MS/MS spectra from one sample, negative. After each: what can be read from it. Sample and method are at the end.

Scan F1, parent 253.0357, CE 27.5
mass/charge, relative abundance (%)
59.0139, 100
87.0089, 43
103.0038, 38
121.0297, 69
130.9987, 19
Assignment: Tentatively Benzoyl meso-tartaric acid, O=C(OC(C(=O)O)C(O)C(=O)O)c1ccccc1 (C11H10O7, [M-H]-). Confidence 0.67.
Peak assignments: m/z 130.9987 C4H3O5- | m/z 121.0297 C7H5O2- | m/z 103.0038 C3H3O4- | m/z 87.0089 C3H3O3- | m/z 59.0139 C2H3O2-
Candidates for C11H10O7 [M-H]-, with the chance of each: Benzoyl meso-tartaric acid, O=C(OC(C(=O)O)C(O)C(=O)O)c1ccccc1, p=67% | 4-benzoyloxy-2,3-dihydroxy-4-oxobutanoic acid, O=C(OC(=O)C(O)C(O)C(=O)O)c1ccccc1, p=8% | not listed, p=25%

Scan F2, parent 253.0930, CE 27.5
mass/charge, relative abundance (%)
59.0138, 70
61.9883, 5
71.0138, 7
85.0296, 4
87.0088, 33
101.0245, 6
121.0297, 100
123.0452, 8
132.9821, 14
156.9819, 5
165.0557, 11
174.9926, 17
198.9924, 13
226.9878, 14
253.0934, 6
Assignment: C9H17O8-; most likely C7H14O6 as [M+CH3COO]-. No structure assigned. Confidence 0.90.
Peak assignments: m/z 253.0934 C9H17O8- (precursor) | m/z 123.0452 C7H7O2- | m/z 121.0297 C7H5O2- | m/z 101.0245 C4H5O3- | m/z 87.0088 C3H3O3- | m/z 85.0296 C4H5O2- | m/z 71.0138 C3H3O2- | m/z 59.0138 C2H3O2-

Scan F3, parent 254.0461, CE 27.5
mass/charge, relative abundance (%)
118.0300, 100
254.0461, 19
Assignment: C14H8NO4-; most likely C14H9NO4 as [M-H]-. No structure assigned. Confidence 0.88.
Peak assignments: m/z 254.0461 C14H8NO4- (precursor) | m/z 118.0300 C7H4NO-
Candidates for C14H9NO4 [M-H]-, with the chance of each: alrestatin, O=C(O)CN1C(=O)c2cccc3cccc(c23)C1=O, p=30% | Caboxamycin, O=C(O)c1cccc2oc(-c3ccccc3O)nc12, p=8% | O=C1C=CC=CC1=C1Nc2c(cccc2C(=O)O)O1, p=4% | not listed, p=58%

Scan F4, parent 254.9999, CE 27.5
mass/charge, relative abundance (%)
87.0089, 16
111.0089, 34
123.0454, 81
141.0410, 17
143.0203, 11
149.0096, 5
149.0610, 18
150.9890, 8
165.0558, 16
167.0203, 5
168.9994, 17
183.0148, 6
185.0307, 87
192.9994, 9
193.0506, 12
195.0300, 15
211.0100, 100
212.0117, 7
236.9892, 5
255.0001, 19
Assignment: Losses from the precursor: CO2 to 211.0100, C3H2O3 to 168.9994.

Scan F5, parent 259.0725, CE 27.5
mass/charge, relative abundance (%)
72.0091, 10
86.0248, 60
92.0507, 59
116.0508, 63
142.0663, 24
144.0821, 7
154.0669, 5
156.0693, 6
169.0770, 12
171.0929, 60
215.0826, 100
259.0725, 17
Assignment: Tentatively O=C(O)C1Cc2c([nH]c3ccccc23)C(C(=O)O)N1 (C13H12N2O4, [M-H]-). Confidence 0.64.
Peak assignments: m/z 259.0725 C13H11N2O4- (precursor) | m/z 215.0826 C12H11N2O2- (CO2 lost) | m/z 171.0929 C11H11N2- (C2O4 lost) | m/z 169.0770 C11H9N2- (C2H2O4 lost) | m/z 154.0669 C11H8N- | m/z 144.0821 C10H10N- | m/z 142.0663 C10H8N- | m/z 116.0508 C8H6N- | m/z 92.0507 C6H6N- | m/z 86.0248 C3H4NO2- | m/z 72.0091 C2H2NO2-
Candidates for C13H12N2O4 [M-H]-, with the chance of each: O=C(O)C1Cc2c([nH]c3ccccc23)C(C(=O)O)N1, p=64% | not listed, p=36%

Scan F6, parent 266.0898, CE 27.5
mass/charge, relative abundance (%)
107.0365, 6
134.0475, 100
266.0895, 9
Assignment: [M-H]- of C10H13N5O4, probably Adenosine, Nc1ncnc2c1ncn2C1OC(CO)C(O)C1O. Confidence 0.78.
Peak assignments: m/z 266.0895 C10H12N5O4- (precursor) | m/z 134.0475 C5H4N5- deprotonated adenine | m/z 107.0365 C4H3N4-
Candidates for C10H13N5O4 [M-H]-, with the chance of each: Adenosine, Nc1ncnc2c1ncn2C1OC(CO)C(O)C1O, p=78% | not listed, p=22%

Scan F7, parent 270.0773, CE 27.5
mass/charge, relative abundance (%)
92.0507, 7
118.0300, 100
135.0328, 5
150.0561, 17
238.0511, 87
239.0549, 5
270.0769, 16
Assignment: Tentatively methyl 2-[(2-hydroxybenzene)amido]benzoate, COC(=O)c1ccccc1NC(=O)c1ccccc1O (C15H13NO4, [M-H]-). Likely class: Benzene and substituted derivatives. Confidence 0.69.
Peak assignments: m/z 270.0769 C15H12NO4- (precursor) | m/z 238.0511 C14H8NO3- (CH4O lost) | m/z 150.0561 C8H8NO2- | m/z 118.0300 C7H4NO- | m/z 92.0507 C6H6N-
Candidates for C15H13NO4 [M-H]-, with the chance of each: methyl 2-[(2-hydroxybenzene)amido]benzoate, COC(=O)c1ccccc1NC(=O)c1ccccc1O, p=69% | not listed, p=31%

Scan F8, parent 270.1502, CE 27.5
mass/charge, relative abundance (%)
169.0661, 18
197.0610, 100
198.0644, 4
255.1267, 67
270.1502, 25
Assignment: C17H20NO2-; most likely C17H21NO2 as [M-H]-. No structure assigned. Confidence 0.79.
Peak assignments: m/z 270.1502 C17H20NO2- (precursor) | m/z 255.1267 C16H17NO2-• | m/z 197.0610 C13H9O2- (C4H11N lost) | m/z 169.0661 C12H9O-

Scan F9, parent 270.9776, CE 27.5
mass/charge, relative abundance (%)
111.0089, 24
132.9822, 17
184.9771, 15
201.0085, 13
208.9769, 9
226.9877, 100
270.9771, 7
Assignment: Reads as inorganic or metal-containing ion. Confidence 0.80.

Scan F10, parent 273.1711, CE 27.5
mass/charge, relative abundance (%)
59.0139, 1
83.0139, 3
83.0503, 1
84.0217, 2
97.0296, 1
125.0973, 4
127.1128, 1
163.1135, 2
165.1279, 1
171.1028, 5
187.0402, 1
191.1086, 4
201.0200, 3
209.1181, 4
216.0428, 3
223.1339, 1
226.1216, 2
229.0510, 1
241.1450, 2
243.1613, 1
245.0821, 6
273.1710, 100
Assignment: C14H25O5-; most likely C14H26O5 as [M-H]-. No structure assigned. Confidence 0.95.
Peak assignments: m/z 273.1710 C14H25O5- (precursor) | m/z 243.1613 C13H23O4- (CH2O lost) | m/z 241.1450 C13H21O4- (CH4O lost) | m/z 226.1216 C12H18O4-• | m/z 223.1339 C13H19O3- (CH6O2 lost) | m/z 209.1181 C12H17O3- (C2H8O2 lost) | m/z 191.1086 C12H15O2- (C2H10O3 lost) | m/z 171.1028 C9H15O3- | m/z 165.1279 C11H17O- | m/z 163.1135 C11H15O- | m/z 127.1128 C8H15O- | m/z 125.0973 C8H13O- | m/z 97.0296 C5H5O2- | m/z 83.0503 C5H7O- | m/z 83.0139 C4H3O2- | m/z 59.0139 C2H3O2-
Candidates for C14H26O5 [M-H]-, with the chance of each: COC(C=CC(O)CCCCCCCC(=O)O)OC (in silico), p=18% | not listed, p=82%

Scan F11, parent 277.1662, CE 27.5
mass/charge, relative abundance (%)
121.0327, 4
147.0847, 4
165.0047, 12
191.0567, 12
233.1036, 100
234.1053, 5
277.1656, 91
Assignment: Tentative formulas, best first: C13H25O6- 0.86; C14H21N4O2- 0.13. Top candidate: [M-H]- of C13H26O6. Under C13H25O6-: main product ions: 233.1036 C10H17O6-, 191.0567 C7H11O6-.

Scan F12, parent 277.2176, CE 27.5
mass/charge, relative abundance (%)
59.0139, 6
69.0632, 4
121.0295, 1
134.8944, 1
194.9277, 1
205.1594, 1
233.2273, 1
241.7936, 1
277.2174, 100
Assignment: C18H29O2-; most likely C18H30O2 as [M-H]-. No structure assigned. Confidence 0.90.
Peak assignments: m/z 277.2174 C18H29O2- (precursor) | m/z 233.2273 C17H29- (CO2 lost) | m/z 205.1594 C14H21O- (C4H8O lost) | m/z 121.0295 C7H5O2- | m/z 59.0139 C2H3O2-

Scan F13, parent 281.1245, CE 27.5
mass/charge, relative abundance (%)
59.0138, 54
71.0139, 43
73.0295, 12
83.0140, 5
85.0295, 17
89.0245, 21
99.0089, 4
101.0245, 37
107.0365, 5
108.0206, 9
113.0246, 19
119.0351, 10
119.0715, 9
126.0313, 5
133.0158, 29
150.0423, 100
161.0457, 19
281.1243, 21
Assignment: Ion formula C11H21O8-; adduct and structure open. Confidence 1.00.
Peak assignments: m/z 281.1243 C11H21O8- (precursor) | m/z 161.0457 C6H9O5- | m/z 119.0715 C5H11O3- | m/z 119.0351 C4H7O4- | m/z 113.0246 C5H5O3- | m/z 101.0245 C4H5O3- | m/z 99.0089 C4H3O3- | m/z 89.0245 C3H5O3- | m/z 85.0295 C4H5O2- | m/z 83.0140 C4H3O2- | m/z 73.0295 C3H5O2- | m/z 71.0139 C3H3O2- | m/z 59.0138 C2H3O2-

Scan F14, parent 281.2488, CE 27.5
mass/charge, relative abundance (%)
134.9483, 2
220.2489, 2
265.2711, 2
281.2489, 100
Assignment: C18H33O2-; most likely C18H34O2 as [M-H]-. No structure assigned.

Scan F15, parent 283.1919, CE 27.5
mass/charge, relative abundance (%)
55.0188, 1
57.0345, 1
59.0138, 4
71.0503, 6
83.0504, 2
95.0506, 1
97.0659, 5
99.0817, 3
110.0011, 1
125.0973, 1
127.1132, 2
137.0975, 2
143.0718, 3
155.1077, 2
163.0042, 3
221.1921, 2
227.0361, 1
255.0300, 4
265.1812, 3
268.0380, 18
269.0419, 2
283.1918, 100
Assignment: Ion formula C16H27O4-; adduct and structure open. Confidence 1.00.
Peak assignments: m/z 283.1918 C16H27O4- (precursor) | m/z 265.1812 C16H25O3- (H2O lost) | m/z 221.1921 C15H25O- (CH2O3 lost) | m/z 155.1077 C9H15O2- | m/z 143.0718 C7H11O3- | m/z 137.0975 C9H13O- | m/z 127.1132 C8H15O- | m/z 125.0973 C8H13O- | m/z 99.0817 C6H11O- | m/z 97.0659 C6H9O- | m/z 95.0506 C6H7O- | m/z 83.0504 C5H7O- | m/z 71.0503 C4H7O- | m/z 59.0138 C2H3O2- | m/z 57.0345 C3H5O- | m/z 55.0188 C3H3O-

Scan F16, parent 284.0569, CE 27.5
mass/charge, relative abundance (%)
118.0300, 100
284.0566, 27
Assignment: C15H10NO5-; most likely C15H11NO5 as [M-H]-. No structure assigned. Confidence 0.79.
Peak assignments: m/z 284.0566 C15H10NO5- (precursor) | m/z 118.0300 C7H4NO-
Candidates for C15H11NO5 [M-H]-, with the chance of each: COc1ccc(O)c(-c2nc3c(C(=O)O)cccc3o2)c1, p=7% | COC(=O)c1cc(O)cc2nc(-c3ccc(O)cc3)oc12, p=3% | not listed, p=90%

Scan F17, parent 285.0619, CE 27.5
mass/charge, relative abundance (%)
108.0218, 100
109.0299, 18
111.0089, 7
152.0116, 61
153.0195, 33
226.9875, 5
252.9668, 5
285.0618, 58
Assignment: Tentatively O=C(O)c1cc(OC2OCC(O)C(O)C2O)ccc1O or a related isomer (C12H14O8, [M-H]-). Confidence 0.52.
Peak assignments: m/z 285.0618 C12H13O8- (precursor) | m/z 153.0195 C7H5O4- | m/z 152.0116 C7H4O4-• | m/z 111.0089 C5H3O3- | m/z 109.0299 C6H5O2- | m/z 108.0218 C6H4O2-•
Candidates for C12H14O8 [M-H]-, with the chance of each: O=C(O)c1cc(OC2OCC(O)C(O)C2O)ccc1O, p=41% | 2,3-dihydroxybenzoic acid, O=C(O)c1cccc(OC2OCC(O)C(O)C2O)c1O, p=4% | not listed, p=55%

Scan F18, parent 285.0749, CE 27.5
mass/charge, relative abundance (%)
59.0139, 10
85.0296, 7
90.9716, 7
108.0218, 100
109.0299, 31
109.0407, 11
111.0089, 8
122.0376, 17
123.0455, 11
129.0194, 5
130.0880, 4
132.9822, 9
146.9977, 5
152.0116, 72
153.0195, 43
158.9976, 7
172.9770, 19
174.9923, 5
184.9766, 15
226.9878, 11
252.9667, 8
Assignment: Fragments with one fitting formula: 123.0455 C7H7O2-, 111.0089 C5H3O3-, 109.0407 C5H5N2O-, 109.0299 C6H5O2-, 85.0296 C4H5O2-, 59.0139 C2H3O2-.

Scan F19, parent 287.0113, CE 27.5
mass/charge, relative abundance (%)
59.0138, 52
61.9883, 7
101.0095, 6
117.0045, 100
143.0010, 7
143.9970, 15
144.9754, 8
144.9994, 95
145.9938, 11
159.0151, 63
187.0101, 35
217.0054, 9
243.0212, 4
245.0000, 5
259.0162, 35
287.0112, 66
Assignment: Losses from the precursor: CO to 259.0162. Fragments with one fitting formula: 59.0138 C2H3O2-.

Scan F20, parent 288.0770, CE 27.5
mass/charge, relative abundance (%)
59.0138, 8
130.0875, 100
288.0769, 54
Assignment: Fragments with one fitting formula: 130.0875 C6H12NO2-, 59.0138 C2H3O2-.

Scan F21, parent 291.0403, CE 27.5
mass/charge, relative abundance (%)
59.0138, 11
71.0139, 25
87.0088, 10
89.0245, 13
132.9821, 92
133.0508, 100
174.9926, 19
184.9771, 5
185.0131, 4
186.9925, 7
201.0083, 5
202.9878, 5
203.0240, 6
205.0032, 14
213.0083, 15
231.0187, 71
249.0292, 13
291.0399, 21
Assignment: Losses from the precursor: C2H2O to 249.0292, C2H4O2 to 231.0187. Tentative formulas, best first: C8H11N4O6S- 0.73. Top candidate: [M-H]- of C8H12N4O6S. Under C8H11N4O6S-: peaks explained: 249.0292 C6H9N4O5S-, 231.0187 C6H7N4O4S-, 213.0083 C6H5N4O3S-, 205.0032 C4H5N4O4S-, 203.0240 C5H7N4O3S-, 202.9878 C4H3N4O4S-, 201.0083 C5H5N4O3S-, 186.9925 C4H3N4O3S-, 185.0131 C4H9O6S-, 184.9771 C4HN4O3S-, 133.0508 C5H9O4-, 89.0245 C3H5O3-, 87.0088 C3H3O3-, 71.0139 C3H3O2-, 59.0138 C2H3O2-.

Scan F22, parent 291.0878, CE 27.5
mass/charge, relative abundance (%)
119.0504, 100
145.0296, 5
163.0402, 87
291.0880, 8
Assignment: C15H15O6-; most likely C15H16O6 as [M-H]-. No structure assigned. Confidence 0.76.
Peak assignments: m/z 291.0880 C15H15O6- (precursor) | m/z 163.0402 C9H7O3- | m/z 145.0296 C9H5O2- | m/z 119.0504 C8H7O-
Candidates for C15H16O6 [M-H]-, with the chance of each: O=C(C=Cc1ccc(O)cc1)OC1C(O)C=CC(O)C1O (in silico), p=6% | O=C(C=Cc1ccc(O)cc1)OC1C=CC(O)C(O)C1O (in silico), p=4% | not listed, p=90%

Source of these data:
Organism listed for the study: Aconitum carmichaelii
Mass spectrometer: Q Exactive
Title: Reference metabolome of Aconitum carmichaelii, several tissues, redundant spectra removed
